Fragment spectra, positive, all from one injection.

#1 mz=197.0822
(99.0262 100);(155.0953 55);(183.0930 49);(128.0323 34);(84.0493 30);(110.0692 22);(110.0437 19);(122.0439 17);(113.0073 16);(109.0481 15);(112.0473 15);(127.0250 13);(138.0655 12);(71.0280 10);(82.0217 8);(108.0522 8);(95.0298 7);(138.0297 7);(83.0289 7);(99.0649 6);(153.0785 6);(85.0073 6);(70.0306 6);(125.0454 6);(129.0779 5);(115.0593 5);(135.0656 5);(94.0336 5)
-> No annotation. RT = 0.2 min

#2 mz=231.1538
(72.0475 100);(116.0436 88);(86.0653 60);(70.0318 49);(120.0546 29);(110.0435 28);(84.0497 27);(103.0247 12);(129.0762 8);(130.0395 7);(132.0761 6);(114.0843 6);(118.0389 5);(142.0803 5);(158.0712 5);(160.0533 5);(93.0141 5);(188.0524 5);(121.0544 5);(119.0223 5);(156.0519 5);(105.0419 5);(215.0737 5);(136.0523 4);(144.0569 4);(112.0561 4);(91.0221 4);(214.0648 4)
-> Unknown. RT = 0.8 min

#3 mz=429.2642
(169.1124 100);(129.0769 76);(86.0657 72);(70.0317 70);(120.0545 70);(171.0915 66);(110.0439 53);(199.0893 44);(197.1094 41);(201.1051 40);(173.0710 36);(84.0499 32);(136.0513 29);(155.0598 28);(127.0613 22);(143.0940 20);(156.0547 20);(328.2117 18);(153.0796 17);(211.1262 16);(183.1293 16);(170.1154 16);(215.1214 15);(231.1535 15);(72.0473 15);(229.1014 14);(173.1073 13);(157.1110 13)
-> Fragments with one fitting formula: 173.1073 C11H13N2+, 171.0915 C11H11N2+. RT = 2.6 min

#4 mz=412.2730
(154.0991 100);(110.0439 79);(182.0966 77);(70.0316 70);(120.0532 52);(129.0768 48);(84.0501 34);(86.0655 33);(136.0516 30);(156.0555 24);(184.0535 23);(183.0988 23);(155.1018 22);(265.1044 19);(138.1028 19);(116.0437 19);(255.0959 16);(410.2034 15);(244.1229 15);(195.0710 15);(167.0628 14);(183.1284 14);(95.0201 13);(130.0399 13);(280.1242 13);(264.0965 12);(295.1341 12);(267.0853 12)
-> Fragments with one fitting formula: 156.0555 C9H6N3+, 130.0399 C7H4N3+. RT = 3.8 min

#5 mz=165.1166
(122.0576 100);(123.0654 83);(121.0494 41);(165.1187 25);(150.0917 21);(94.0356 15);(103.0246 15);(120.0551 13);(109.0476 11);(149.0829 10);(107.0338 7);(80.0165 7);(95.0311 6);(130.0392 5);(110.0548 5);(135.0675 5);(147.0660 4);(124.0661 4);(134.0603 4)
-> Fragments with one fitting formula: 150.0917 C9H12NO+. RT = 3.8 min

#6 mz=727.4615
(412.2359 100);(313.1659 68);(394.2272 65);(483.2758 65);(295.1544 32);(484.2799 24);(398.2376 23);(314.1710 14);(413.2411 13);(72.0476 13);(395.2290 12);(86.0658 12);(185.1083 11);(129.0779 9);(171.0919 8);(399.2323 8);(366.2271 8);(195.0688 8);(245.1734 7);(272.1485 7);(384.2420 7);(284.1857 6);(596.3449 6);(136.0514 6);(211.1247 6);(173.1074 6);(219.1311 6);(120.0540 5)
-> Fragments with one fitting formula: 173.1074 C11H13N2+, 171.0919 C11H11N2+. RT = 4.4 min

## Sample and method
Sample origin: Paenibacillus
Acquired on: impact HD
Time: 48 h
Medium: Nutrient Broth
Material: bacterial culture extract
Treatment: coffee extract
Study: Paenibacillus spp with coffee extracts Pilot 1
